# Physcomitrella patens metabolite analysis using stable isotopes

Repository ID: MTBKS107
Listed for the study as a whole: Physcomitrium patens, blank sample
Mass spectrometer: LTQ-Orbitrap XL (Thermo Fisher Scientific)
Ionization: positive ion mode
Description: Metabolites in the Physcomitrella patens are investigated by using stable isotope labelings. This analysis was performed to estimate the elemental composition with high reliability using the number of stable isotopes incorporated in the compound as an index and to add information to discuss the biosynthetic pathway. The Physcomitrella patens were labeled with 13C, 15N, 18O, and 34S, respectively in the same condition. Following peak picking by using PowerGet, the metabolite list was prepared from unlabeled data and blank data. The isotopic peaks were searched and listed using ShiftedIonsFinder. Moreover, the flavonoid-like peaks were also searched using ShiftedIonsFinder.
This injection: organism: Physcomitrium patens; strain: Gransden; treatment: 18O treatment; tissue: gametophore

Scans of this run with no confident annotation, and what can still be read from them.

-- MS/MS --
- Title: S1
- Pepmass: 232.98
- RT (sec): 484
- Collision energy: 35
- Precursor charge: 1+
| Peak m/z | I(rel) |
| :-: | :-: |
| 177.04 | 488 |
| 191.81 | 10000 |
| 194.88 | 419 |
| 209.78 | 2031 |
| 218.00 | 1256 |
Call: Reads as inorganic or metal-containing ion. A better scan would help confirm this.

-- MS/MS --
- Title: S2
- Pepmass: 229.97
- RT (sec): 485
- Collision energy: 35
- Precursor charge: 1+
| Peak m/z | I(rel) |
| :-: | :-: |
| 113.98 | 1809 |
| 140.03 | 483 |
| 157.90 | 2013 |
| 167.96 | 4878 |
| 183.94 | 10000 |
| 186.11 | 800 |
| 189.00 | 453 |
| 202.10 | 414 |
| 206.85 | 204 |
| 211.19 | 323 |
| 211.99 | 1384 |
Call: Reads as inorganic or metal-containing ion. A better scan would help confirm this.

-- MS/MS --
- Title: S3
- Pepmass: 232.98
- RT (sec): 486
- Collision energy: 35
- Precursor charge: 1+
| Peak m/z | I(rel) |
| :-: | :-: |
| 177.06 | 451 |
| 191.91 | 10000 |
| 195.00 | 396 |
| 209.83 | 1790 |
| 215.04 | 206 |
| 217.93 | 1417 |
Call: Reads as inorganic or metal-containing ion. A better scan would help confirm this.

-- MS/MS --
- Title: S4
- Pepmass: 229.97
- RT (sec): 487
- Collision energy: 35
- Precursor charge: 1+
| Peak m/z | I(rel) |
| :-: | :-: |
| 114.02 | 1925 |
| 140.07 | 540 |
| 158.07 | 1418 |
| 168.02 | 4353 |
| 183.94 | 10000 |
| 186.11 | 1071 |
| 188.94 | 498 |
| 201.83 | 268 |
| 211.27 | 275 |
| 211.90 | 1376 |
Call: Reads as inorganic or metal-containing ion. A better scan would help confirm this.

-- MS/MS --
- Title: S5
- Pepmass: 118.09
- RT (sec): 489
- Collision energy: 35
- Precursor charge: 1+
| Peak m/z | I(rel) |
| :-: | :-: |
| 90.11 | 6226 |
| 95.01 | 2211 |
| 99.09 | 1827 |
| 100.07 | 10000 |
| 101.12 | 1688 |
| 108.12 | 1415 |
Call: Ion formula probably C5H12NO2+.

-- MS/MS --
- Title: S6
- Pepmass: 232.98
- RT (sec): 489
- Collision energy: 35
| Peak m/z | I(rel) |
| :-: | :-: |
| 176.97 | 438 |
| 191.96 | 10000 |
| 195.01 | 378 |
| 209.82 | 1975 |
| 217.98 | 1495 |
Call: Reads as inorganic or metal-containing ion.

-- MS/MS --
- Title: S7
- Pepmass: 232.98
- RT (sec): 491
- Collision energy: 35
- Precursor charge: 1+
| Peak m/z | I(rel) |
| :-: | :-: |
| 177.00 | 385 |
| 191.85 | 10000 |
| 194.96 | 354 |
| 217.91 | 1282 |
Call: Reads as inorganic or metal-containing ion.

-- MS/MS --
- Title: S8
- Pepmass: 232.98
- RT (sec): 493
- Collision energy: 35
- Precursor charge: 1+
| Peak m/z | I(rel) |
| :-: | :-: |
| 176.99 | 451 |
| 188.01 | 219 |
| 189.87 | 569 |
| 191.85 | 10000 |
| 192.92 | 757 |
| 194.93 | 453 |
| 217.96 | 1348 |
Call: Reads as inorganic or metal-containing ion. A better scan would help confirm this.

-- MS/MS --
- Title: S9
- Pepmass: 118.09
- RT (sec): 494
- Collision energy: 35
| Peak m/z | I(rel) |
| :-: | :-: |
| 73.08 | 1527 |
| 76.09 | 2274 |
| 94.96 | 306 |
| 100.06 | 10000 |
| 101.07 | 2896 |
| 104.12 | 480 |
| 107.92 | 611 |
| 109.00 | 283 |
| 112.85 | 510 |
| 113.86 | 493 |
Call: Ion formula probably C5H12NO2+.

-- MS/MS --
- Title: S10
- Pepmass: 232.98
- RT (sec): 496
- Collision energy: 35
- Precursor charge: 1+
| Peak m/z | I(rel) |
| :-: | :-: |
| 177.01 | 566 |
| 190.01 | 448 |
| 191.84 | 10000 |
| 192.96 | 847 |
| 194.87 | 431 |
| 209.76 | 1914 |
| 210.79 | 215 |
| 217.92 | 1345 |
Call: Reads as inorganic or metal-containing ion. A better scan would help confirm this.

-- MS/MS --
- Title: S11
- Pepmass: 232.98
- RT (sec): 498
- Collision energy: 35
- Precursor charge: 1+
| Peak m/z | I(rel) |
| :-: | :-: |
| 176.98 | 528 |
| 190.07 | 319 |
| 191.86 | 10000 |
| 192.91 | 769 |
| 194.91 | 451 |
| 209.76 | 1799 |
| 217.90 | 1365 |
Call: Reads as inorganic or metal-containing ion.

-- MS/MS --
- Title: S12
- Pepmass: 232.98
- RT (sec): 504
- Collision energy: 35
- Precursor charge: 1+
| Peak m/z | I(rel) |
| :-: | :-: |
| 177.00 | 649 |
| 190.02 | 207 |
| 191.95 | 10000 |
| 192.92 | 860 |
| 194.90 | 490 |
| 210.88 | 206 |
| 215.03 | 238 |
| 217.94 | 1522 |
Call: Reads as inorganic or metal-containing ion. A better scan would help confirm this.

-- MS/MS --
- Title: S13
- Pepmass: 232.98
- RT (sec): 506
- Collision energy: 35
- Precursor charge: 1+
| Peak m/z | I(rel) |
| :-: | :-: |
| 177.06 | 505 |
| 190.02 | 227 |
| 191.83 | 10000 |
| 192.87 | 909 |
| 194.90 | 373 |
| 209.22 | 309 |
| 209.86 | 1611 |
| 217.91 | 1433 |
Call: Reads as inorganic or metal-containing ion.

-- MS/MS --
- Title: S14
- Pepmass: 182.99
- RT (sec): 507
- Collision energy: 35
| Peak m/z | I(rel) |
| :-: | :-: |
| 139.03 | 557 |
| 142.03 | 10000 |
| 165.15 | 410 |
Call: Reads as inorganic or metal-containing ion. A better scan would help confirm this.

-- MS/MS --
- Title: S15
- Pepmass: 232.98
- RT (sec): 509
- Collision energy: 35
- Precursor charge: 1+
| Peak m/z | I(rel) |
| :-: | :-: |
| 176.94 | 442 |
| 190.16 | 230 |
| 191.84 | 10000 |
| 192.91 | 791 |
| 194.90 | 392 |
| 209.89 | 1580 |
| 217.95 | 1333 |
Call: Reads as inorganic or metal-containing ion. A better scan would help confirm this.

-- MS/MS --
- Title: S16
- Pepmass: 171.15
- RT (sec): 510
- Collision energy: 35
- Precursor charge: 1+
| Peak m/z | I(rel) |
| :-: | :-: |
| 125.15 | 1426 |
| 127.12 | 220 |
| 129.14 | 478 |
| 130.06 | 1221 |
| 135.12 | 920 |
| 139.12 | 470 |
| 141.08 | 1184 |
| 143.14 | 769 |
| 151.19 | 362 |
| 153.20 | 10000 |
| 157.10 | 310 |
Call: Ion formula probably C9H19N2O+. A better scan would help confirm this.

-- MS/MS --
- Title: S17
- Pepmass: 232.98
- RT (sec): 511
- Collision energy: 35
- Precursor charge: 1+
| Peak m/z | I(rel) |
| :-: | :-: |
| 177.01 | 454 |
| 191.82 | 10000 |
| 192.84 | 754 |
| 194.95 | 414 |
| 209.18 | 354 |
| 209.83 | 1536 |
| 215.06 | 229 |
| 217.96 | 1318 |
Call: Reads as inorganic or metal-containing ion.

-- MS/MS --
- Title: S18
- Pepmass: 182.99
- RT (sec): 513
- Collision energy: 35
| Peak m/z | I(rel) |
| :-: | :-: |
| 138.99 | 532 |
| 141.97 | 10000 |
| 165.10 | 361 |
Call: Reads as inorganic or metal-containing ion. A better scan would help confirm this.

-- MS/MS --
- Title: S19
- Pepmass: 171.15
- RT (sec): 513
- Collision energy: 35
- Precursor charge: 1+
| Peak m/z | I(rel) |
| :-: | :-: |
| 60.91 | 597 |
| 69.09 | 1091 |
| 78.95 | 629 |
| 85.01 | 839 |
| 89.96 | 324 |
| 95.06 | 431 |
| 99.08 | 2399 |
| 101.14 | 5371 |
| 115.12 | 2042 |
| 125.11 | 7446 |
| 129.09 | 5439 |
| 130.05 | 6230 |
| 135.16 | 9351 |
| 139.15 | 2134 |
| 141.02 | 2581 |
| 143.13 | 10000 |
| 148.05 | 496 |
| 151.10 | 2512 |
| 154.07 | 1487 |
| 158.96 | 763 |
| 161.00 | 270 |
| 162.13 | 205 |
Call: Ion formula probably C9H19N2O+. A better scan would help confirm this.
